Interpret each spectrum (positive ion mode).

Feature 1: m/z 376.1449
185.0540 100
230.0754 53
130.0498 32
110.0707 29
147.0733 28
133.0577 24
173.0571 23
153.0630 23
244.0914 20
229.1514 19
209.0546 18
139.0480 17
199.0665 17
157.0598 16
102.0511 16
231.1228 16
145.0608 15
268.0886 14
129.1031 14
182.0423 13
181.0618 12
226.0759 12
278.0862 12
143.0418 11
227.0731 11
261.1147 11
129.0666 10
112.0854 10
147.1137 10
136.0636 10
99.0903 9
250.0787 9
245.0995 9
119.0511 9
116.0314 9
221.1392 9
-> [M+H]+ of C13H21N5O8; a weak lead is Asp-Asn-Gln, NC(=O)CCC(NC(=O)C(CC(N)=O)NC(=O)C(N)CC(=O)O)C(=O)O or something close to it. A better scan would help confirm this. (p = 0.51). Retention time: 90 s.
Candidates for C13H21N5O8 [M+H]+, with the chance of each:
Asp-Asn-Gln, NC(=O)CCC(NC(=O)C(CC(N)=O)NC(=O)C(N)CC(=O)O)C(=O)O, p=11%
Asn-Asp-Gln, NC(=O)CCC(NC(=O)C(CC(=O)O)NC(=O)C(N)CC(N)=O)C(=O)O, p=3%
other, p=86%
Fragment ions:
110.0707 C5H8N3+
130.0498 C5H8NO3+
145.0608 C5H9N2O3+
157.0598 C6H9N2O3+
173.0571 C9H7N3O+•
181.0618 C11H7N3+•
209.0546 C9H9N2O4+
221.1392 C11H17N4O+
230.0754 C8H12N3O5+
244.0914 C9H14N3O5+
268.0886 C6H14N5O7+

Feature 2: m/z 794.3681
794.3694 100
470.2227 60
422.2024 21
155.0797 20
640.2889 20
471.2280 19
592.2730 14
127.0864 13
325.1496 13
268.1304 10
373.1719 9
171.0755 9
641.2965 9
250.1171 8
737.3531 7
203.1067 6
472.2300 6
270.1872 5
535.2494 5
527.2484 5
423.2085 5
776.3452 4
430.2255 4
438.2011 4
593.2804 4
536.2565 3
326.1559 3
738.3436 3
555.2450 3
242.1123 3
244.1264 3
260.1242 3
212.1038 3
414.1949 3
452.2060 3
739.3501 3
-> Fragments with one fitting formula: 171.0755 C7H11N2O3+, 127.0864 C6H11N2O+. No formula scored well. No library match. Retention time: 190 s.

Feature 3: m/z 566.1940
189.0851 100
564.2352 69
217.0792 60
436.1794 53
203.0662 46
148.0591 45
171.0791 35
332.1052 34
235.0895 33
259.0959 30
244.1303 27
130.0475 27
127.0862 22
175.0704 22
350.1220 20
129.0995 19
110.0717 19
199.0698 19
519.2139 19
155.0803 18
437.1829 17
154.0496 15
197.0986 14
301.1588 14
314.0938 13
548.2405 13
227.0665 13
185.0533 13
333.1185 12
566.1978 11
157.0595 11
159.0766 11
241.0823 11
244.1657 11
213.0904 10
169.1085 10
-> C20H32N5O14+; most likely C20H31N5O14 as [M+H]+. No structure assigned. Likely class: Polypeptides. A better scan would help confirm this. (p = 0.88). Retention time: 94 s.
Candidates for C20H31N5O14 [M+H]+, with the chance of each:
NC(CO)C(=O)NC(CCC(=O)O)C(=O)NC(CC(=O)O)C(=O)NC(CO)C(=O)NC(CCC(=O)O)C(=O)O (in silico), p=8%
CC(O)C(NC(=O)C(N)CC(=O)O)C(=O)NC(CC(=O)O)C(=O)NC(CO)C(=O)NC(CCC(=O)O)C(=O)O (in silico), p=4%
other, p=88%
Fragment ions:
110.0717 C5H8N3+
127.0862 C6H11N2O+
148.0591 C5H10NO4+
154.0496 C7H8NO3+
155.0803 C7H11N2O2+
157.0595 C6H9N2O3+
159.0766 C6H11N2O3+
169.1085 C7H13N4O+
171.0791 C12H11O+
175.0704 C6H11N2O4+
199.0698 C8H11N2O4+
203.0662 C7H11N2O5+
213.0904 C14H13O2+
217.0792 C6H11N5O4+•
227.0665 C9H11N2O5+
241.0823 C10H13N2O5+
244.1657 C11H22N3O3+
301.1588 C10H25N2O8+
314.0938 C7H16N5O9+
333.1185 C14H21O9+
350.1220 C17H20NO7+
566.1978 C20H32N5O14+ (precursor)

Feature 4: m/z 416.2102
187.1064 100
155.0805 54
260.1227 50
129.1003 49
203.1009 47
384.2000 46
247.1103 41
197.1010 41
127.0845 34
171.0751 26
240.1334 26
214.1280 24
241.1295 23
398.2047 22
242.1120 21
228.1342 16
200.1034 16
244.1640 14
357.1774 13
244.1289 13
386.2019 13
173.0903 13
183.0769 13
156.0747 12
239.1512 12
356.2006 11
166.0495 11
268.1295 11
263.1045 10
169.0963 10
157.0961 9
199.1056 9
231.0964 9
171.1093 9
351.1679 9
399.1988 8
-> Fragments with one fitting formula: 171.0751 C7H11N2O3+. No formula scored well. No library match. Retention time: 122 s.

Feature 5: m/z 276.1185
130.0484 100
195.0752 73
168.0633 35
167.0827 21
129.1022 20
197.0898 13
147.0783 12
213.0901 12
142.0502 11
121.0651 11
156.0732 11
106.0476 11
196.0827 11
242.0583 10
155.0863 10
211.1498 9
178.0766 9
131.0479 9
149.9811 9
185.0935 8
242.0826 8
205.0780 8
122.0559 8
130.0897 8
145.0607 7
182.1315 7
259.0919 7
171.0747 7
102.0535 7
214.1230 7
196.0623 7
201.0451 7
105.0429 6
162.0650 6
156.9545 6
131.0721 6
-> Tentative composition C10H18N3O6+. Likely class: Carboxylic acids and derivatives. (p = 0.86). Retention time: 90 s.
Fragment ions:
121.0651 C8H9O+
129.1022 C6H13N2O+
131.0479 C9H7O+
142.0502 C6H8NO3+
145.0607 C5H9N2O3+
147.0783 C8H9N3+•
162.0650 C8H8N3O+
195.0752 C9H11N2O3+ loss of CH7NO3
196.0827 C9H12N2O3+•
259.0919 C10H15N2O6+ loss of NH3

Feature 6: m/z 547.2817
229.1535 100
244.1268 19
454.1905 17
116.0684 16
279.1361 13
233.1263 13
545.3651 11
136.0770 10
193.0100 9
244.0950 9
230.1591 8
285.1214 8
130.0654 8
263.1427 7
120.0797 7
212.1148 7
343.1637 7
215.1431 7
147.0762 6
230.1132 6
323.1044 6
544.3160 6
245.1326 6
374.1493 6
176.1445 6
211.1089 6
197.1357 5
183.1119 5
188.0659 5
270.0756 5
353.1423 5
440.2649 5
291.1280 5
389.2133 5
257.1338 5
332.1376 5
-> Fragments with one fitting formula: 130.0654 C9H8N+, 120.0797 C8H10N+. No formula scored well. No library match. Retention time: 497 s.

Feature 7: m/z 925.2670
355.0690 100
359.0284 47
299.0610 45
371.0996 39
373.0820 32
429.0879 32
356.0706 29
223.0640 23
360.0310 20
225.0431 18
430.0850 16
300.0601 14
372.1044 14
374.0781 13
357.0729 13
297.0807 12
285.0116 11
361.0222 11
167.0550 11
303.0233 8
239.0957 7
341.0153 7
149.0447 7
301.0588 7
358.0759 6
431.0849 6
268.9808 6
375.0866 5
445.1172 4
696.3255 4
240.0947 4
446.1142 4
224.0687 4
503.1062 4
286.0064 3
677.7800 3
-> Reads as siloxane background ion. (p = 0.95). Retention time: 635 s.

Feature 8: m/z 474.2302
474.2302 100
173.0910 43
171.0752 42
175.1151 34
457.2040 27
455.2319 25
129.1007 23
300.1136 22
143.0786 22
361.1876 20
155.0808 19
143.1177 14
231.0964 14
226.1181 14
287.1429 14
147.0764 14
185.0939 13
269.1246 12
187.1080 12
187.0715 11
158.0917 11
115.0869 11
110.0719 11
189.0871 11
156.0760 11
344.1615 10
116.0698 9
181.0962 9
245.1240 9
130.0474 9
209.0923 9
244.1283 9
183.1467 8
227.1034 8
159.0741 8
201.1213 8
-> Losses from the precursor: NH3 to 457.2040. Fragments with one fitting formula: 173.0910 C7H13N2O3+, 171.0752 C7H11N2O3+, 156.0760 C6H10N3O2+, 143.1177 C7H15N2O+, 116.0698 C5H10NO2+, 115.0869 C5H11N2O+. No formula scored well. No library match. Retention time: 134 s.

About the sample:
Organism or sample type: Staphylococcus aureus
Acquired on: maXis
Preparation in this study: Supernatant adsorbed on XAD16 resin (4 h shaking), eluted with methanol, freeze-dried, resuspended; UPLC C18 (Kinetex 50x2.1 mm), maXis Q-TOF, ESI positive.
Material: culture supernatant XAD16 extract
Medium: BHI liquid medium
Treatment: monoculture
Method: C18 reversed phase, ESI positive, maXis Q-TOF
Setting: anaerobic culture
Strain: JE2
Study: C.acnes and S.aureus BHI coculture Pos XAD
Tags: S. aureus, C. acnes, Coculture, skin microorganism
